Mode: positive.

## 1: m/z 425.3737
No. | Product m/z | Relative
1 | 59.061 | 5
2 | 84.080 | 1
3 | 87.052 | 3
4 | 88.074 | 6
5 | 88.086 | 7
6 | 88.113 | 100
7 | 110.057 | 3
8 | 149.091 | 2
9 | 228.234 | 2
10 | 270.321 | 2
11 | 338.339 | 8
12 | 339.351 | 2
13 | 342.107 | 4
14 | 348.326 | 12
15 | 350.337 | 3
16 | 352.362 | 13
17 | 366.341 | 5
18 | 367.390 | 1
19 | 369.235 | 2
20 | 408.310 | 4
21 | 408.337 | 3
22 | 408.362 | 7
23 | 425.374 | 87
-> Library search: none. No formula scored well. Small ions: 88.086 C3H10N3+, 59.061 C2H7N2+. It comes off at 4.5 min.

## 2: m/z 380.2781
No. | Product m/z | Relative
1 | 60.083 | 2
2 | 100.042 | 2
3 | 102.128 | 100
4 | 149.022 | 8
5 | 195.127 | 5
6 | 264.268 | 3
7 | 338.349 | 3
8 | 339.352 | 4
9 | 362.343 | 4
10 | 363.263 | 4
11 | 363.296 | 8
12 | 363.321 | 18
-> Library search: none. Ranked ion formulas (unconfirmed): C22H38NO4+ 0.27. Small ions: 102.128 C6H16N+. It comes off at 4.5 min.

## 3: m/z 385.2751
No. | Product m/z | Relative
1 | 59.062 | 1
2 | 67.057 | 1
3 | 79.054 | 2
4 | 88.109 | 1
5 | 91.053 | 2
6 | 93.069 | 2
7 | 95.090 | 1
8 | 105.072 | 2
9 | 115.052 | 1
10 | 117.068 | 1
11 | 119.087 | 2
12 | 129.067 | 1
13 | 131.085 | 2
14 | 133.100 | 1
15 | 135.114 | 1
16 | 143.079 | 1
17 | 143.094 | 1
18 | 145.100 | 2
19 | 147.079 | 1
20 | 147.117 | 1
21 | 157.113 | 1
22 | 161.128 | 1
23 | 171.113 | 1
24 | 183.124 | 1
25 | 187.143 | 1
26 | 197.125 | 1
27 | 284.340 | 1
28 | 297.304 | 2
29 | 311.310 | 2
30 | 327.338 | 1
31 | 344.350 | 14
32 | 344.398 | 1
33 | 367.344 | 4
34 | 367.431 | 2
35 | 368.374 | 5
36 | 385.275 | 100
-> Tentative composition C25H37O3+. A better scan would help confirm this. It comes off at 4.5 min.

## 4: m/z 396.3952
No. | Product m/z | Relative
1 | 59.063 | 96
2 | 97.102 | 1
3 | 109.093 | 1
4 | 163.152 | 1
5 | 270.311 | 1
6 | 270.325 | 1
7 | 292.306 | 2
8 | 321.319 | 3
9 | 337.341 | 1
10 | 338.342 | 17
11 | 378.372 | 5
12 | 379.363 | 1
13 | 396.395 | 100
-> The ion is C24H50N3O+. This ion alone may not settle the call. It comes off at 4.5 min.

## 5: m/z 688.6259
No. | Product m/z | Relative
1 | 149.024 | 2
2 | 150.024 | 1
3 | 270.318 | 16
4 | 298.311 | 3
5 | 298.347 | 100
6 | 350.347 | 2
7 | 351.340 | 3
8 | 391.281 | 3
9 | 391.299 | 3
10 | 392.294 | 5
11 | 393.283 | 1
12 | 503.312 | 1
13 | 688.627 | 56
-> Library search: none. Ranked ion formulas (unconfirmed): C44H82NO4+ 0.59. It comes off at 4.5 min.

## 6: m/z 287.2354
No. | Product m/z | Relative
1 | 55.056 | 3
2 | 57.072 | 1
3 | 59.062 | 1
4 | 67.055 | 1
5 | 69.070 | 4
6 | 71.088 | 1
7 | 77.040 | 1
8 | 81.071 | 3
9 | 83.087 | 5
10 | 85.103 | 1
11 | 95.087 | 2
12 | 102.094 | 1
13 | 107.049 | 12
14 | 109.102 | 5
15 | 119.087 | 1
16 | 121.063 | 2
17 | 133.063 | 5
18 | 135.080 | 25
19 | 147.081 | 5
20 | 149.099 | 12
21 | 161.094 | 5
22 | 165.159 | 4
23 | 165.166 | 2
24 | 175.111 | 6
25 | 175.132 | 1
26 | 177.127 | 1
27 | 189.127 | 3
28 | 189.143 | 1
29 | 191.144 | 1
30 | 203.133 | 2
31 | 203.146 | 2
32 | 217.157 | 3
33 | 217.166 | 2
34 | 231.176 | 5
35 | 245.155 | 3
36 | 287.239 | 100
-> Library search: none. No formula scored well. Small ions: 109.102 C8H13+, 69.070 C5H9+. It comes off at 4.5 min.

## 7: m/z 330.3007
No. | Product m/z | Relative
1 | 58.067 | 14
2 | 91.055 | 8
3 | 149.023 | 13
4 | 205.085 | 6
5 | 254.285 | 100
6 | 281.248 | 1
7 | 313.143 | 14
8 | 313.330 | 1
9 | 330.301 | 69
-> Tentative composition C19H40NO3+. Estimated probability 0.54. It comes off at 4.5 min.
Assigned peaks: 254.285 C17H36N+ (loss of C2H4O3); 330.301 precursor

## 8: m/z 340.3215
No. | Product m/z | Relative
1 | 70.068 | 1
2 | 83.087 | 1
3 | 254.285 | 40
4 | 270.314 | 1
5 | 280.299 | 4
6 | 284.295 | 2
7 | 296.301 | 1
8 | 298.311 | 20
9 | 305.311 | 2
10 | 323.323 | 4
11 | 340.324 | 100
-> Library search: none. Ranked ion formulas (unconfirmed): C21H42NO2+ 0.87. The first would be C21H41NO2 as [M+H]+. Assuming C21H42NO2+: peaks explained: 298.311 C19H40NO+, 284.295 C18H38NO+, 280.299 C19H38N+, 254.285 C17H36N+. Precursor loses C2H2O to 298.311. It comes off at 4.5 min.

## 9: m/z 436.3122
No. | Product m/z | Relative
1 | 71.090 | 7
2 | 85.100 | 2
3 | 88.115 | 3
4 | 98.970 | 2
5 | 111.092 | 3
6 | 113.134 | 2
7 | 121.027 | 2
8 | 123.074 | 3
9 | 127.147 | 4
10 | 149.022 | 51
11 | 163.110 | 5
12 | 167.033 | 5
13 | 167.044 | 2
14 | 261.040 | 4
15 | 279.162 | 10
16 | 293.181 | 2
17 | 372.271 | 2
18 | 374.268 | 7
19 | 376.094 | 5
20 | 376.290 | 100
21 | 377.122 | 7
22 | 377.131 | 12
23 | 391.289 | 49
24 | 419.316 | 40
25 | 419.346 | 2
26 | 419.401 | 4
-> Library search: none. No formula scored well. Precursor loses CH3NO to 391.289, C2H4O2 to 376.290. It comes off at 4.5 min.

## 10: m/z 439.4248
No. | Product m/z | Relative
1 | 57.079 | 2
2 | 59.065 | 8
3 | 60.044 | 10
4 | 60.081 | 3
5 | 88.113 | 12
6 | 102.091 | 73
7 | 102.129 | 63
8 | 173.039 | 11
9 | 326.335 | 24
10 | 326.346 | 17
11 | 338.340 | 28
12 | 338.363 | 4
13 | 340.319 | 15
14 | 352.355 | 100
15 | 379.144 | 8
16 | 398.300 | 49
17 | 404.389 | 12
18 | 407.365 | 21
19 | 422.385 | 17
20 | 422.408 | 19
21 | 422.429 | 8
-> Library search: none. No formula scored well. Small ions: 102.091 C5H12NO+, 60.044 C2H6NO+. It comes off at 4.5 min.

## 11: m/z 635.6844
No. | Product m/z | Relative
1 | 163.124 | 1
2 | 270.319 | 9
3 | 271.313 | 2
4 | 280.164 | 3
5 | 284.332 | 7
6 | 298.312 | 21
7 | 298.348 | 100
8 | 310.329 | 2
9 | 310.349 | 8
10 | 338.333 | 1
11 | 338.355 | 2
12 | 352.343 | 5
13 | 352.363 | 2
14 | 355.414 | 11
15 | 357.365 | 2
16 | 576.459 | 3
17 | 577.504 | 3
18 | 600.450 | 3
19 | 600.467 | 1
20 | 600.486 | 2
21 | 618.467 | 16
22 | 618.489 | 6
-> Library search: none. Ranked ion formulas (unconfirmed): C42H87N2O+ 0.18. It comes off at 4.6 min.

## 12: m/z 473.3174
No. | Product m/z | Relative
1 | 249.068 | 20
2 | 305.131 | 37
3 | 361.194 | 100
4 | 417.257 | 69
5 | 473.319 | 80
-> Tentative composition C29H46O3P+. Estimated probability 0.72. It comes off at 4.6 min.
Assigned peaks: 249.068 C13H14O3P+; 305.131 C17H22O3P+; 361.194 C21H30O3P+; 417.257 C25H38O3P+ (loss of C4H8); 473.319 precursor
Candidates for C29H45O3P [M+H]+, with the chance of each: CC(C)(C)c1ccc(OP(C)(=O)Oc2ccc(C(C)(C)C)cc2C(C)(C)C)c(C(C)(C)C)c1, p=0.30; bis(2,4-ditert-butylphenyl) methyl phosphite, COP(Oc1ccc(C(C)(C)C)cc1C(C)(C)C)Oc1ccc(C(C)(C)C)cc1C(C)(C)C, p=0.11; Cc1cc(C(C)(C)C)c(OP(O)Oc2ccc(C(C)(C)C)cc2C(C)(C)C)c(C(C)(C)C)c1, p=0.04; Cc1cc(C(C)(C)C)cc(C(C)(C)C)c1OP(O)Oc1ccc(C(C)(C)C)cc1C(C)(C)C, p=0.03; not listed, p=0.52

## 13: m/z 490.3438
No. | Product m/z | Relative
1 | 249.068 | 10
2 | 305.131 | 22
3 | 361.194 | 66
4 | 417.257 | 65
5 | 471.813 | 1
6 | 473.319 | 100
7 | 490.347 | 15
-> Tentative composition C29H49NO3P+. Likely class: Benzene and substituted derivatives. Estimated probability 0.78. It comes off at 4.6 min.
Assigned peaks: 305.131 C17H22O3P+; 361.194 C21H30O3P+; 417.257 C25H38O3P+ (loss of C4H11N); 473.319 C29H46O3P+ (loss of NH3); 490.347 precursor
Candidates for C29H45O3P [M+NH4]+, with the chance of each: bis(2,4-ditert-butylphenyl) methyl phosphite, COP(Oc1ccc(C(C)(C)C)cc1C(C)(C)C)Oc1ccc(C(C)(C)C)cc1C(C)(C)C, p=0.30; CC(C)(C)c1ccc(OP(C)(=O)Oc2ccc(C(C)(C)C)cc2C(C)(C)C)c(C(C)(C)C)c1, p=0.11; not listed, p=0.59

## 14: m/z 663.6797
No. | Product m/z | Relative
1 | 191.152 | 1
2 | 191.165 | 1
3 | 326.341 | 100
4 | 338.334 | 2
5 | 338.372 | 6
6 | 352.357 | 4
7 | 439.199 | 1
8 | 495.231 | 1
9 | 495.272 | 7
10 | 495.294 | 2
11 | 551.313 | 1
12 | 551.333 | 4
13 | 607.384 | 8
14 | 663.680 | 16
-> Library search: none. Ranked ion formulas (unconfirmed): C43H87N2O2+ 0.10. It comes off at 4.6 min.

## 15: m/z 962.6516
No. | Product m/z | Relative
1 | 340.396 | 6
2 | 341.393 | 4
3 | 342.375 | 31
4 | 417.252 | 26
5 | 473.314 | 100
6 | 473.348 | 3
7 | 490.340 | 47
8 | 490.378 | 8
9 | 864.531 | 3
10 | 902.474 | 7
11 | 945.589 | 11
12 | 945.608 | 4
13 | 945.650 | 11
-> Tentative composition C58H94NO6P2+. This ion alone may not settle the call. Estimated probability 0.60. It comes off at 4.7 min.
Assigned peaks: 473.314 C22H51O6P2+; 490.340 C22H54NO6P2+; 945.650 C58H93NO5P2+•

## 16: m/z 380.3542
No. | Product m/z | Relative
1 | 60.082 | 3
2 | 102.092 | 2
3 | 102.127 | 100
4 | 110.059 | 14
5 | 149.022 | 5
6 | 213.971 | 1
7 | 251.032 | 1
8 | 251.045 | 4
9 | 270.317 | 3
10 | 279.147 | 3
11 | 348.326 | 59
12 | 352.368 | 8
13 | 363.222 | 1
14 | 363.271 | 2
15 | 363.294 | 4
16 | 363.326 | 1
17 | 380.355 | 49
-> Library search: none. Ranked ion formulas (unconfirmed): C24H46NO2+ 0.80. The first would be C24H45NO2 as [M+H]+. Assuming C24H46NO2+: assigned ions: 348.326 C23H42NO+, 110.059 C6H8NO+, 102.127 C6H16N+. Precursor loses CH4O to 348.326. It comes off at 4.7 min.

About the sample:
Source: Mus musculus
This injection: material: dorsal root ganglia; time: 16 weeks of age; strain: C57BL/6; treatment: control diet
Dataset: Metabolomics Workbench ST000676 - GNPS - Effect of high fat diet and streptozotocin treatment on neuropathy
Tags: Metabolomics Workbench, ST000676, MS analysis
